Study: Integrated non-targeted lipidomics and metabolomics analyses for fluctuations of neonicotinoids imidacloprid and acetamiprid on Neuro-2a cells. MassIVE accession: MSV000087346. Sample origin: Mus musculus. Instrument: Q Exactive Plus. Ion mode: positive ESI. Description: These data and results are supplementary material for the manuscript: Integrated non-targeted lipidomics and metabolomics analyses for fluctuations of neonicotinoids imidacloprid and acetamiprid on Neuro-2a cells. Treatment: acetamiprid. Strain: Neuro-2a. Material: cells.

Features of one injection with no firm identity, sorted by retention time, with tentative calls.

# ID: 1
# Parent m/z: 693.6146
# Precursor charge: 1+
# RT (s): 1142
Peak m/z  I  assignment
60.082  9  C3H10N+
70.066  21  C4H8N+
80.949  8
81.071  5  C6H9+
83.086  5  C6H11+
90.977  8
95.086  11  C7H11+
96.922  5
109.102  6  C8H13+
115.087  13  C5H11N2O+
116.071  64  C5H10NO2+
123.117  5
129.103  17  C6H13N2O+
149.019  39
158.964  10
164.993  6
184.074  11  C9H12O4+•
216.923  17
217.006  8
226.951  22
284.993  10
350.269  45  C21H36NO3+
351.273  6
352.284  100  C21H38NO3+
353.287  19
409.345  7
411.358  21
693.616  59  C42H81N2O5+ (precursor)
//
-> Ion formula probably C42H81N2O5+. The call may need more than this one scan. Confidence 0.60.
Chance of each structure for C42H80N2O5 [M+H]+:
0.08 CCCCCCCCC=CCCCCCCCC(=O)OC(CCCCCCCCCC)CCCCCCCC(=O)NC(CCCN)C(=O)O
0.04 CCCCCCCCC=CCCCCCCCC(=O)OC(CCCCCCCCCCCCCCCC)CC(=O)NC(CCCN)C(=O)O (in silico)
0.88 something else

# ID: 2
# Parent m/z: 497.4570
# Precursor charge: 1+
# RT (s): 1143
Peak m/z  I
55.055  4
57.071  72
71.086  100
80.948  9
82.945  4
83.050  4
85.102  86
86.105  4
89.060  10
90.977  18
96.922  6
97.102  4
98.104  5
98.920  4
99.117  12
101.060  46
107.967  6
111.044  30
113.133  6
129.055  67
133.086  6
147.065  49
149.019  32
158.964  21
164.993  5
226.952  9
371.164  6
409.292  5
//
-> Low-mass fragments fit 133.086 C6H13O3+, 129.055 C6H9O3+, 113.133 C8H17+, 111.044 C6H7O2+, 101.060 C5H9O2+, 99.117 C7H15+, 89.060 C4H9O2+, 85.102 C6H13+, 71.086 C5H11+. No confident formula. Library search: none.

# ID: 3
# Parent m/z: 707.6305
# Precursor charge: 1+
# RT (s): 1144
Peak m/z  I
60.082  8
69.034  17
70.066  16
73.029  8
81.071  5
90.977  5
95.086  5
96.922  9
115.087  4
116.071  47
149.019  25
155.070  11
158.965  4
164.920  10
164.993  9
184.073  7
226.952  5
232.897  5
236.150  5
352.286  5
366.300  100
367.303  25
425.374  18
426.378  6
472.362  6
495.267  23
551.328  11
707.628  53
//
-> Low-mass fragments fit 116.071 C5H10NO2+, 95.086 C7H11+, 81.071 C6H9+, 73.029 C3H5O2+, 70.066 C4H8N+, 69.034 C4H5O+. Tentative formulas, best first: C43H83N2O5+, score 0.19. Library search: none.

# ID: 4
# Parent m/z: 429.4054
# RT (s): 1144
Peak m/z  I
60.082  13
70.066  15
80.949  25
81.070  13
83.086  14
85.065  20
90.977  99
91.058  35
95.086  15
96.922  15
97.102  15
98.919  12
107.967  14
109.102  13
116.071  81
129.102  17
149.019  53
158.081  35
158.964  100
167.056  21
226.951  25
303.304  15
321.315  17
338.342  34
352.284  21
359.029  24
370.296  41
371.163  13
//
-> Low-mass fragments fit 158.081 C7H12NO3+, 129.102 C6H13N2O+, 116.071 C5H10NO2+, 109.102 C8H13+, 97.102 C7H13+, 95.086 C7H11+, 85.065 C5H9O+, 83.086 C6H11+, 81.070 C6H9+, 70.066 C4H8N+. No confident formula. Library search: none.

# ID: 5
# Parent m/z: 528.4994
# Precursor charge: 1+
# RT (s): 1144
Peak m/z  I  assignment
57.071  50  C4H9+
71.086  75  C5H11+
74.097  6
80.948  25
85.102  63  C6H13+
89.060  32
90.977  30
95.086  6  C7H11+
96.922  17
98.102  8
98.109  12
99.117  12  C7H15+
101.060  36  C5H9O2+
105.070  35  C8H9+
107.967  16
109.102  6  C8H13+
111.044  15  C6H7O2+
116.071  11
123.941  14
129.055  51  C6H9O3+
133.086  14
147.065  53  C6H11O4+
149.019  100
164.993  17
183.175  12  C12H23O+
197.191  10  C13H25O+
365.104  6
366.300  31
//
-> Ion formula probably C32H66NO4+. This ion alone may not settle the call. Confidence 0.64.

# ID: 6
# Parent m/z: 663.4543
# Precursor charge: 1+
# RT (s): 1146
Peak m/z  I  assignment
55.027  2
55.030  6
57.071  3
69.034  3
73.029  4
80.948  2
89.060  3
90.977  2
95.086  2
96.922  2
115.087  4
128.953  2
133.086  2
136.062  17
149.019  11
158.964  2
184.074  2
216.923  2
226.951  2
274.965  1
275.047  2
383.140  8
439.203  43  C26H32O4P+
440.207  7
495.266  100  C30H40O4P+ (loss of C12H24)
496.269  24
551.329  12  C34H48O4P+ (loss of C8H16)
552.332  3
//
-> [M+H]+ of C42H63O4P, probably Tris(2,4-di-tert-butylphenyl)phosphate, CC(C)(C)c1ccc(OP(=O)(Oc2ccc(C(C)(C)C)cc2C(C)(C)C)Oc2ccc(C(C)(C)C)cc2C(C)(C)C)c(C(C)(C)C)c1. Likely class: Organic phosphoric acids and derivatives. Confidence 0.78.
Chance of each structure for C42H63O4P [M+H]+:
0.78 Tris(2,4-di-tert-butylphenyl)phosphate, CC(C)(C)c1ccc(OP(=O)(Oc2ccc(C(C)(C)C)cc2C(C)(C)C)Oc2ccc(C(C)(C)C)cc2C(C)(C)C)c(C(C)(C)C)c1
0.22 something else

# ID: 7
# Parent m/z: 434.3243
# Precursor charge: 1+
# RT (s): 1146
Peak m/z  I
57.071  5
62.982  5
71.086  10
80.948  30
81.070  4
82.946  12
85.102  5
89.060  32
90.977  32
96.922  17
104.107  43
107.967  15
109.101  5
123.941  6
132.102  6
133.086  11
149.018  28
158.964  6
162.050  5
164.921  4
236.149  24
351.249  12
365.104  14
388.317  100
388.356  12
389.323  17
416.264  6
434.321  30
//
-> Low-mass fragments fit 133.086 C6H13O3+, 132.102 C6H14NO2+, 104.107 C5H14NO+, 89.060 C4H9O2+, 85.102 C6H13+, 71.086 C5H11+. No confident formula. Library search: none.

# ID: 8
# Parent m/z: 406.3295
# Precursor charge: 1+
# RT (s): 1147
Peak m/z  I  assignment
90.977  2
149.018  3
360.324  100  C22H43NNaO+ (loss of CH2O2)
361.327  19
406.329  20  C23H45NNaO3+ (precursor)
//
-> Ion C23H45NNaO3+, likely [M+Na]+ of C23H45NO3; structure open. Confidence 0.72.
Chance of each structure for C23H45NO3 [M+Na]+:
0.26 Serinolamide A, CCCCCCCCCCCCCC=CCCC(=O)N(C)C(CO)COC
0.74 something else

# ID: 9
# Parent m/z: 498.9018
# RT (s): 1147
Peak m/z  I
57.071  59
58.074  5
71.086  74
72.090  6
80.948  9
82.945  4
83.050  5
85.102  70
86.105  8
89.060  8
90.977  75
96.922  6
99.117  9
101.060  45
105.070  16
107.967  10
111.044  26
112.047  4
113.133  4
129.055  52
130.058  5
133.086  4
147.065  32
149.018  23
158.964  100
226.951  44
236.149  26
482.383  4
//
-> Likely salt cluster ion: C7H3O10F6Na6+. A better scan would help confirm this. Confidence 0.93.

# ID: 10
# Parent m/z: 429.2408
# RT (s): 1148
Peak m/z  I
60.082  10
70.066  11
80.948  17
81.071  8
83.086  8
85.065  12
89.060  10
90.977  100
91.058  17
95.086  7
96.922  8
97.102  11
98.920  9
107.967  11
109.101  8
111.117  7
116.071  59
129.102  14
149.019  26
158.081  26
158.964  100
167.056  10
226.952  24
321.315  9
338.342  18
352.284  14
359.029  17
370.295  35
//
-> Low-mass fragments fit 129.102 C6H13N2O+, 116.071 C5H10NO2+, 111.117 C8H15+, 109.101 C8H13+, 97.102 C7H13+, 95.086 C7H11+, 89.060 C4H9O2+, 85.065 C5H9O+, 83.086 C6H11+, 81.071 C6H9+, 70.066 C4H8N+. No confident formula. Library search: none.

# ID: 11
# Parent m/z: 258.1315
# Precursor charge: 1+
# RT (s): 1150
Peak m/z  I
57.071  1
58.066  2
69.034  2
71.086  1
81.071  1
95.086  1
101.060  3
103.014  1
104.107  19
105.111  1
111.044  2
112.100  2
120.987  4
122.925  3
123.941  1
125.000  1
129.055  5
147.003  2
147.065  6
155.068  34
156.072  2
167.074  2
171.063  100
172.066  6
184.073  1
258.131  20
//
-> Low-mass fragments fit 104.107 C5H14NO+. No confident formula. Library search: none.

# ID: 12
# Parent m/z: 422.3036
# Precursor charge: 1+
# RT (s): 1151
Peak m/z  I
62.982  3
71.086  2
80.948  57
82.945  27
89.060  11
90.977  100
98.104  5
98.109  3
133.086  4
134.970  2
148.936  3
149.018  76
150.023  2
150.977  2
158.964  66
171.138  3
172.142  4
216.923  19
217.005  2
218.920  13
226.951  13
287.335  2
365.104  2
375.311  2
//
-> Ion formula probably C23H45KNO3+. This ion alone may not settle the call. Some main peaks are unassigned, so the spectrum may be mixed.

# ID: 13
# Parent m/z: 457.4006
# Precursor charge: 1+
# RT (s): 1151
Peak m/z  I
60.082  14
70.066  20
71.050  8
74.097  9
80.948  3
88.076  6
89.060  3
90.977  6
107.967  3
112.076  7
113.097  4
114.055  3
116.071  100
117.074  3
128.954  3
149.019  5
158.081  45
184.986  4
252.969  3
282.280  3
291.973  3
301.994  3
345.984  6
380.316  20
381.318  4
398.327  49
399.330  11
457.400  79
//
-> Low-mass fragments fit 158.081 C7H12NO3+, 116.071 C5H10NO2+, 112.076 C6H10NO+, 88.076 C4H10NO+, 74.097 C4H12N+, 71.050 C4H7O+, 70.066 C4H8N+. Tentative formulas, best first: C26H53N2O4+, score 0.32. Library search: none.

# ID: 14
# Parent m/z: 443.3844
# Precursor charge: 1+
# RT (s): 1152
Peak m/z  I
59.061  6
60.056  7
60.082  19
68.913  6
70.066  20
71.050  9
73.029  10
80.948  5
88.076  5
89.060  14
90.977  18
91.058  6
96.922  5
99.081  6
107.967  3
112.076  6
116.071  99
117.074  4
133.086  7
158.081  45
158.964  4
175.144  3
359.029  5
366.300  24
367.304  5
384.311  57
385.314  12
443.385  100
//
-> Tentative formulas, best first: C25H51N2O4+, score 0.77. Top candidate: [M+H]+ of C25H50N2O4. Assuming C25H51N2O4+: assigned ions: 384.311 C22H42NO4+, 366.300 C22H40NO3+, 158.081 C7H12NO3+, 116.071 C5H10NO2+, 112.076 C6H10NO+, 99.081 C6H11O+, 88.076 C4H10NO+, 73.029 C3H5O2+, 71.050 C4H7O+, 70.066 C4H8N+, 60.082 C3H10N+, 59.061 C2H7N2+. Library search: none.

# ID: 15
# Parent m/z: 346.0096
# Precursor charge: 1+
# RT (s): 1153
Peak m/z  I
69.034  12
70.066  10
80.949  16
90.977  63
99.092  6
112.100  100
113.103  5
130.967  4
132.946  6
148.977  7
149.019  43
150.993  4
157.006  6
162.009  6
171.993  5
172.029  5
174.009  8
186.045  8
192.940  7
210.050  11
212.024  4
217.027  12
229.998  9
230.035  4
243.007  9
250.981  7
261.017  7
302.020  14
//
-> Likely iron adduct ion: FeC10H14N2O8+. A better scan would help confirm this. Confidence 0.69.

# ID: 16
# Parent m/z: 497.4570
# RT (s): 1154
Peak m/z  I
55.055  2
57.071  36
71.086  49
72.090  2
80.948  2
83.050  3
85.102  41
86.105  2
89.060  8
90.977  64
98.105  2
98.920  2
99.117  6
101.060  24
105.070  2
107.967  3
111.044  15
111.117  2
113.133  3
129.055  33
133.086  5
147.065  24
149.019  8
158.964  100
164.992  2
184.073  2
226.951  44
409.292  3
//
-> Low-mass fragments fit 129.055 C6H9O3+, 111.044 C6H7O2+, 101.060 C5H9O2+, 99.117 C7H15+, 89.060 C4H9O2+, 85.102 C6H13+, 71.086 C5H11+. No confident formula. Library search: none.

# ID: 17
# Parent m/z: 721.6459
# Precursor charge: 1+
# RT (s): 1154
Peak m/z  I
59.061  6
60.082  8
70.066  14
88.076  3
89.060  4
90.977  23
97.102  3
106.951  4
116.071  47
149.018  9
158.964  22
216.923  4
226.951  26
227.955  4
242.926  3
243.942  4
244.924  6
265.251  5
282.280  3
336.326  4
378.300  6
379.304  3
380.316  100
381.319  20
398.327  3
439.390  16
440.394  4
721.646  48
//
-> Low-mass fragments fit 116.071 C5H10NO2+, 70.066 C4H8N+, 60.082 C3H10N+, 59.061 C2H7N2+. No confident formula. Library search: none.

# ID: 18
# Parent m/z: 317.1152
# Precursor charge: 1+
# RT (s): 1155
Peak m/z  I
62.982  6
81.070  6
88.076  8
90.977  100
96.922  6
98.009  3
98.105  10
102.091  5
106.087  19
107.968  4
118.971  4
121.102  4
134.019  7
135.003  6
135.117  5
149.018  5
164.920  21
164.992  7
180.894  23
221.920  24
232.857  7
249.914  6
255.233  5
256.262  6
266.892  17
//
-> Low-mass fragments fit 135.117 C10H15+, 106.087 C4H12NO2+, 88.076 C4H10NO+, 81.070 C6H9+. No confident formula. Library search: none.

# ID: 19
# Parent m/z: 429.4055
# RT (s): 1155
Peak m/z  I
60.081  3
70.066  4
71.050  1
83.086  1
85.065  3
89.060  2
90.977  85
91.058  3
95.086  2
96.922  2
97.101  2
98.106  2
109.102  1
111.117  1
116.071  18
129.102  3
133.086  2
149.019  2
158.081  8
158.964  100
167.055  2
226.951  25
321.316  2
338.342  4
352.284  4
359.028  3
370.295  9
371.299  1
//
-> Low-mass fragments fit 158.081 C7H12NO3+, 116.071 C5H10NO2+. No confident formula. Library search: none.
